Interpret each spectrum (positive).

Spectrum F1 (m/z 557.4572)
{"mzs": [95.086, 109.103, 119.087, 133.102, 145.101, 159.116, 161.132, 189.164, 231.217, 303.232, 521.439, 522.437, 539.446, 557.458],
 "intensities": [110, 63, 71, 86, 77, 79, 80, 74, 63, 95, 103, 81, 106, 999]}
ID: Best ion formula, uncertain: C36H61O4+. Eluted at 425 s.

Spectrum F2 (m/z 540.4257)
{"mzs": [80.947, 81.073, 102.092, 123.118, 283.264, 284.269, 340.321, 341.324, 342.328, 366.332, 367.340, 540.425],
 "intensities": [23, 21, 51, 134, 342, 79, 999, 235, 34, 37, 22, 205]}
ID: Ion C31H58NO6+, likely [M+H]+ of C31H57NO6; structure open. (p = 0.81). Eluted at 467 s.
Peaks: 540.425 = C31H58NO6+ precursor; 340.321 = C21H42NO2+; 283.264 = C18H35O2+; 123.118 = C9H15+; 102.092 = C5H12NO+
Possible structures for C31H57NO6 [M+H]+ (probability): CCCCCCCCCCCCCCCC(=O)OCCN1C(C)(C)CC(OC(=O)CCC(=O)O)CC1(C)C (in silico) 23%; not listed 77%

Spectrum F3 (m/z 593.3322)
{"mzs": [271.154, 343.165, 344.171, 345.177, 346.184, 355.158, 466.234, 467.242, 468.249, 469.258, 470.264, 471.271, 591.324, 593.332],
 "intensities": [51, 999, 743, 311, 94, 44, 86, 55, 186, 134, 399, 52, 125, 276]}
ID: Ion C33H45N4O6+, likely [M+H]+ of C33H44N4O6; structure open. (p = 0.88). Eluted at 281 s.
Peaks: 593.332 = C33H45N4O6+ precursor; 470.264 = C26H36N3O5+; 468.249 = C26H34N3O5+; 466.234 = C26H32N3O5+; 344.171 = C14H24N4O6+•; 343.165 = C19H23N2O4+; 271.154 = C14H23O5+
Possible structures for C33H44N4O6 [M+H]+ (probability): CCC1=C(C)C(=O)NC1CC1=NC(=Cc2[nH]c(CC3NC(=O)C(CC)C3C)c(C)c2CCC(=O)O)C(CCC(=O)O)=C1C (in silico) 12%; CCC=C(C)C(Cc1[nH]c(C=C2N=C(CC3NC(=O)C(C)=C3CC)C(C)=C2CCC(=O)O)c(CCC(=O)O)c1C)NC=O 4%; not listed 84%

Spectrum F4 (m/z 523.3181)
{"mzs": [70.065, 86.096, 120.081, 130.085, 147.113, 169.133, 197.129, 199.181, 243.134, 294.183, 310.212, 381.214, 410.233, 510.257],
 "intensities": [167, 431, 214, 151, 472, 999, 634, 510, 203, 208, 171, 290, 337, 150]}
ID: Fragments with one fitting formula: 147.113 C6H15N2O2+, 120.081 C8H10N+, 86.096 C5H12N+, 70.065 C4H8N+. No confident formula. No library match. Eluted at 267 s.

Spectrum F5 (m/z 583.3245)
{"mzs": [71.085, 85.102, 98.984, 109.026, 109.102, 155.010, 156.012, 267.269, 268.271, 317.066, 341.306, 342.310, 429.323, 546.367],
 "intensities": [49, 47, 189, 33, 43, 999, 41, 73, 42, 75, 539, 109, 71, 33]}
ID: Likely the lipid LPI 18:0 (C27H53O12P, [M+H-H2O]+). (p = 0.78). Eluted at 450 s.
Peaks: 429.323 = C24H45O6+; 341.306 = C21H41O3+; 267.269 = C18H35O+; 155.010 = C3H8O5P+; 109.102 = C8H13+; 98.984 = H4O4P+; 85.102 = C6H13+; 71.085 = C5H11+

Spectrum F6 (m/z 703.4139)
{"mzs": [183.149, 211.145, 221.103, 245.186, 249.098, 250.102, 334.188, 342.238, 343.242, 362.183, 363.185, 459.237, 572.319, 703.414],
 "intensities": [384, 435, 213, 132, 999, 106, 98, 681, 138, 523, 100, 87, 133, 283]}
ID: Ion C34H55N8O8+, likely [M+H]+ of C34H54N8O8; structure open. (p = 0.89). Eluted at 270 s.
Peaks: 703.414 = C34H55N8O8+ precursor; 572.319 = C28H42N7O6+; 362.183 = C17H24N5O4+; 342.238 = C17H32N3O4+; 249.098 = C11H13N4O3+; 245.186 = C12H25N2O3+; 221.103 = C10H13N4O2+; 211.145 = C11H19N2O2+; 183.149 = C10H19N2O+

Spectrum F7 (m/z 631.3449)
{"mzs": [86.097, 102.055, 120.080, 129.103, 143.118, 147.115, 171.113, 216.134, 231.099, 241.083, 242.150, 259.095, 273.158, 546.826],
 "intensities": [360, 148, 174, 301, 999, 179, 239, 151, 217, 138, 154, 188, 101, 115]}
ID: Fragments with one fitting formula: 143.118 C7H15N2O+, 129.103 C6H13N2O+, 120.080 C8H10N+, 102.055 C4H8NO2+, 86.097 C5H12N+. No confident formula. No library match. Eluted at 259 s.

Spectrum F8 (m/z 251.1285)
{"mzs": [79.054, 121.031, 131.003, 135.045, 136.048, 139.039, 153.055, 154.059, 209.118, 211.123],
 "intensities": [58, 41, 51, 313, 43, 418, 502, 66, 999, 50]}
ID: Ion C14H19O4+, likely [M+H]+ of C14H18O4; structure open. (p = 0.79). Eluted at 358 s.
Peaks: 209.118 = C12H17O3+ (C2H2O lost); 153.055 = C8H9O3+ (C6H10O lost); 139.039 = C7H7O3+; 135.045 = C8H7O2+; 79.054 = C6H7+

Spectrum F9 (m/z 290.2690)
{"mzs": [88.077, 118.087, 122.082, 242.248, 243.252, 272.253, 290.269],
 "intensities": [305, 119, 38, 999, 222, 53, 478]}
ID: Best ion formula, uncertain: C16H36NO3+. (p = 0.50). Eluted at 349 s.
Peaks: 290.269 = C16H36NO3+ precursor; 242.248 = C15H32NO+ (CH4O2 lost); 118.087 = C5H12NO2+
Possible structures for C16H36NO3 [M]+ (probability): dodecyl-hydroxy-bis(2-hydroxyethyl)azanium, CCCCCCCCCCCC[N+](O)(CCO)CCO 43%; not listed 57%

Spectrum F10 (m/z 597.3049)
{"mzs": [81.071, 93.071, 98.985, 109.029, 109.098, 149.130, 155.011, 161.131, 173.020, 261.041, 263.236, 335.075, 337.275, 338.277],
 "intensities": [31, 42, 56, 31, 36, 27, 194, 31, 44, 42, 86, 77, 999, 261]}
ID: A weak lead: LPI 18:2, C27H49O12P, [M+H]+. (p = 0.66). Eluted at 399 s.
Peaks: 337.275 = C21H37O3+; 335.075 = C9H20O11P+; 173.020 = C3H10O6P+; 155.011 = C3H8O5P+; 98.985 = H4O4P+; 93.071 = C7H9+

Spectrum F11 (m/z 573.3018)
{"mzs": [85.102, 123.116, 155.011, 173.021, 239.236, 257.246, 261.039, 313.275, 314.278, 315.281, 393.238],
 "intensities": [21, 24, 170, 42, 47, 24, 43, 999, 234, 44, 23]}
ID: Likely the lipid LPI 16:0 (C25H49O12P, [M+H]+). (p = 0.90). Eluted at 410 s.
Peaks: 313.275 = C19H37O3+; 261.039 = C13H9O6+; 173.021 = C3H10O6P+; 155.011 = C3H8O5P+

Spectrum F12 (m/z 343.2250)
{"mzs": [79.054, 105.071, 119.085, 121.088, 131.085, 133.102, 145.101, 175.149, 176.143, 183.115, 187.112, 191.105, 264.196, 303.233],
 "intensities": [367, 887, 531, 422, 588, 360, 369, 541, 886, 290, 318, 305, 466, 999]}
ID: Fragments with one fitting formula: 131.085 C10H11+, 119.085 C9H11+, 79.054 C6H7+. No confident formula. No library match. Eluted at 439 s.

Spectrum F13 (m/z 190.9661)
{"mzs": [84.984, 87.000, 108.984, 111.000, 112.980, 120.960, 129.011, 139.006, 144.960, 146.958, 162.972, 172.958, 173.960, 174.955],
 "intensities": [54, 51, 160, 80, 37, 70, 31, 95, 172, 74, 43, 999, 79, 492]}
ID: Ion C7H5Cl2O2+, likely [M+H]+ of C7H4Cl2O2; structure open. Eluted at 296 s.

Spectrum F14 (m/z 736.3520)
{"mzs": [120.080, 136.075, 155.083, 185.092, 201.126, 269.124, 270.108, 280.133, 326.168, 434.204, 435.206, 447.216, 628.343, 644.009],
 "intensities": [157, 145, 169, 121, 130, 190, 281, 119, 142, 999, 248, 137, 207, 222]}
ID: Fragments with one fitting formula: 120.080 C8H10N+. No confident formula. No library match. Eluted at 258 s.

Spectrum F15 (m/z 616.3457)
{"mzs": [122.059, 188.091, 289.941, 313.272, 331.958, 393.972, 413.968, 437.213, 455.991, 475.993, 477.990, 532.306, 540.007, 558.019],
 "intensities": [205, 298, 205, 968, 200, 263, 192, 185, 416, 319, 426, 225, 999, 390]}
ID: Ion C27H55NO12P+, likely [M+H]+ of C27H54NO12P; structure open. Much of the strong signal is not assigned to this ion. Eluted at 409 s.

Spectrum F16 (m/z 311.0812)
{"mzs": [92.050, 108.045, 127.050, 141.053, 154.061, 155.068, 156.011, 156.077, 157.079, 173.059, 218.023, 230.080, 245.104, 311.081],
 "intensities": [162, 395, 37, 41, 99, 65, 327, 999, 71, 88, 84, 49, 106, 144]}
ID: Likely Sulfadimethoxine, COc1cc(NS(=O)(=O)c2ccc(N)cc2)nc(OC)n1 (C12H14N4O4S, [M+H]+). (p = 0.79). Eluted at 265 s.
Peaks: 311.081 = C12H15N4O4S+ precursor; 245.104 = C12H13N4O2+ (H2O2S lost); 218.023 = C6H8N3O4S+ (piece *S(=O)(=O)Nc1cc(OC)nc(OC)n1); 156.077 = C6H10N3O2+ (piece *Nc1cc(OC)nc(OC)n1); 156.011 = C6H6NO2S+ (piece *S(=O)(=O)c1ccc(N)cc1); 154.061 = C6H8N3O2+ (piece *Nc1cc(OC)nc(OC)n1); 108.045 = C6H6NO+; 92.050 = C6H6N+ (piece *c1ccc(N)cc1)
Possible structures for C12H14N4O4S [M+H]+ (probability): Sulfadimethoxine, COc1cc(NS(=O)(=O)c2ccc(N)cc2)nc(OC)n1 79%; sulphamoprine, COc1cc(OC)nc(NS(=O)(=O)c2ccc(N)cc2)n1 9%; Sulfadoxine, COc1ncnc(NS(=O)(=O)c2ccc(N)cc2)c1OC 5%; not listed 7%

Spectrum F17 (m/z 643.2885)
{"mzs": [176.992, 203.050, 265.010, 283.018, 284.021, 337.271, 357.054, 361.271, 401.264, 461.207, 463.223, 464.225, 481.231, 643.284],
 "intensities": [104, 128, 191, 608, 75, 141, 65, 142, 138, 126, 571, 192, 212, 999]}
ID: A weak lead: LPI 20:4, C29H49O12P, [M+Na]+. (p = 0.56). Eluted at 400 s.
Peaks: 643.284 = C29H49NaO12P+ precursor; 481.231 = C23H39NaO7P+; 463.223 = C23H37NaO6P+; 461.207 = C23H35NaO6P+; 361.271 = C21H38NaO3+; 337.271 = C19H38NaO3+; 283.018 = C6H13NaO9P+; 176.992 = C3H7NaO5P+

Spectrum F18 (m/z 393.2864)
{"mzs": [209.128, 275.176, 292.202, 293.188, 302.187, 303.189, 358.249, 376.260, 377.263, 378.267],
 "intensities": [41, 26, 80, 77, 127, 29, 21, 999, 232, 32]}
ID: Tentatively CC(C)(C)C(=O)Nc1cc(NC(=O)C(C)(C)C)cc(NC(=O)C(C)(C)C)c1 (C21H33N3O3, [M+NH4]+). (p = 0.67). Eluted at 366 s.
Peaks: 376.260 = C21H34N3O3+ (NH3 lost); 302.187 = C19H26O3+•; 292.202 = C16H26N3O2+; 209.128 = C11H17N2O2+
Possible structures for C21H33N3O3 [M+NH4]+ (probability): CC(C)(C)C(=O)Nc1cc(NC(=O)C(C)(C)C)cc(NC(=O)C(C)(C)C)c1 67%; N-[3,5-bis(2-methylbutanoylamino)phenyl]-2-methylbutanamide, CCC(C)C(=O)Nc1cc(NC(=O)C(C)CC)cc(NC(=O)C(C)CC)c1 5%; not listed 28%

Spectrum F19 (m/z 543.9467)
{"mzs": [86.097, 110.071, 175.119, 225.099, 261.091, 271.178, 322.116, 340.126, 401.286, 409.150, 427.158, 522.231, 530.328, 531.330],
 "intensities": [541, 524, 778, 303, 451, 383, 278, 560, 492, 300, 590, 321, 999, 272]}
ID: Fragments with one fitting formula: 110.071 C5H8N3+, 86.097 C5H12N+. No confident formula. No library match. Eluted at 272 s.

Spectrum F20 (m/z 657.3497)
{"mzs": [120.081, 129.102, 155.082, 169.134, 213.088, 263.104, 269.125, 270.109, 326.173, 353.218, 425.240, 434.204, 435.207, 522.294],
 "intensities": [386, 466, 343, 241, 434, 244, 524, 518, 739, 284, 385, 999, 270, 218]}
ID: Fragments with one fitting formula: 169.134 C9H17N2O+, 155.082 C7H11N2O2+, 129.102 C6H13N2O+, 120.081 C8H10N+. No confident formula. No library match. Eluted at 259 s.

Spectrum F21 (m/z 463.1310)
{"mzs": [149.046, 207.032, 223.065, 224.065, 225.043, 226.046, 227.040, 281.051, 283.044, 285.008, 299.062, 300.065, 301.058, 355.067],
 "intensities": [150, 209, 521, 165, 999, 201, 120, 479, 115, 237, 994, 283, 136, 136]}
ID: No confident formula. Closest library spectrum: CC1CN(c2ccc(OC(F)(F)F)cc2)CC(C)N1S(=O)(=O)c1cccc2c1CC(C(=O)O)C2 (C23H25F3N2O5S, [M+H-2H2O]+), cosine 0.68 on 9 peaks; too weak to name it. Eluted at 495 s.

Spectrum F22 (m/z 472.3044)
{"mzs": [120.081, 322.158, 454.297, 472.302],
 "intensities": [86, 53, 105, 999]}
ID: Ion formula C26H43NNaO5+; adduct and structure open. A better scan would help confirm this. Eluted at 352 s.

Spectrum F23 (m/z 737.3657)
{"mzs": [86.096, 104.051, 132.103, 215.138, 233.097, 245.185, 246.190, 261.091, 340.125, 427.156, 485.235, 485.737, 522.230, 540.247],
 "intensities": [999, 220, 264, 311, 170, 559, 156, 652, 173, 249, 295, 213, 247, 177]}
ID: Fragments with one fitting formula: 132.103 C6H14NO2+, 86.096 C5H12N+. No confident formula. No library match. Eluted at 287 s.

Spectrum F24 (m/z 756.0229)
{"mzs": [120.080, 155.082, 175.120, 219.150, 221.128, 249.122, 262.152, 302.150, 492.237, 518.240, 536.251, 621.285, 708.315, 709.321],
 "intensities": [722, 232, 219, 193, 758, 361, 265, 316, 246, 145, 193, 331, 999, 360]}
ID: Fragments with one fitting formula: 155.082 C7H11N2O2+, 120.080 C8H10N+. No confident formula. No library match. Eluted at 305 s.

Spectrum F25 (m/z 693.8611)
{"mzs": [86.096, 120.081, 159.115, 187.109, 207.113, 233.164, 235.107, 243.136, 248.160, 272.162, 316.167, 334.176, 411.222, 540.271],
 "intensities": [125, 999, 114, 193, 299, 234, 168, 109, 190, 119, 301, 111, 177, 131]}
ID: Fragments with one fitting formula: 120.081 C8H10N+, 86.096 C5H12N+. No confident formula. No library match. Eluted at 280 s.

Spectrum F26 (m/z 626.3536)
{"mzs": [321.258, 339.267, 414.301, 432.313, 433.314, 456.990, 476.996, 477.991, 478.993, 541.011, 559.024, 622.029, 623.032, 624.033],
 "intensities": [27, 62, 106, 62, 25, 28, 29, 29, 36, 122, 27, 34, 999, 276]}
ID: Ion C32H52NO11+, likely [M+H]+ of C32H51NO11; structure open. Much of the strong signal is not assigned to this ion. Eluted at 323 s.

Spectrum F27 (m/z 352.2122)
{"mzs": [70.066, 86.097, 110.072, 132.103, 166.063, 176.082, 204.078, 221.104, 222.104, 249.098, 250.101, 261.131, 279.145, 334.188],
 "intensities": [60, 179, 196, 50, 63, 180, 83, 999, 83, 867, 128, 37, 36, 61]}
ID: Fragments with one fitting formula: 110.072 C5H8N3+, 86.097 C5H12N+, 70.066 C4H8N+. No confident formula. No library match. Eluted at 270 s.

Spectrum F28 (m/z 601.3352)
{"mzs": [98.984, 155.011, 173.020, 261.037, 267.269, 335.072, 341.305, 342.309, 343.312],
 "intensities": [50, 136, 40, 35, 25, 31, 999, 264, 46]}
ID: Likely the lipid LPI 18:0 (C27H53O12P, [M+H]+). (p = 0.78). Eluted at 450 s.
Peaks: 341.305 = C21H41O3+; 155.011 = C3H8O5P+; 98.984 = H4O4P+

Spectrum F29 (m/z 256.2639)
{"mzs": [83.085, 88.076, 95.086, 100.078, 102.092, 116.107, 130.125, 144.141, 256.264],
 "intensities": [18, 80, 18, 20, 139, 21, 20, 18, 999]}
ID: [M+H]+ of C16H33NO; a weak lead is Palmitamide, CCCCCCCCCCCCCCCC(N)=O or something close to it. Likely class: Fatty Acyls. (p = 0.69). Eluted at 498 s.
Peaks: 256.264 = C16H34NO+ precursor; 116.107 = C6H14NO+; 102.092 = C5H12NO+; 95.086 = C7H11+; 88.076 = C4H10NO+; 83.085 = C6H11+
Possible structures for C16H33NO [M+H]+ (probability): Palmitamide, CCCCCCCCCCCCCCCC(N)=O 69%; not listed 31%

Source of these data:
Source: Homo sapiens
Acquired on: maXis
Method: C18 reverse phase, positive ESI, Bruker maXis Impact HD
Material: blood plasma
Extract: ethanol-water (9:1)
Clinical group: healthy
Project: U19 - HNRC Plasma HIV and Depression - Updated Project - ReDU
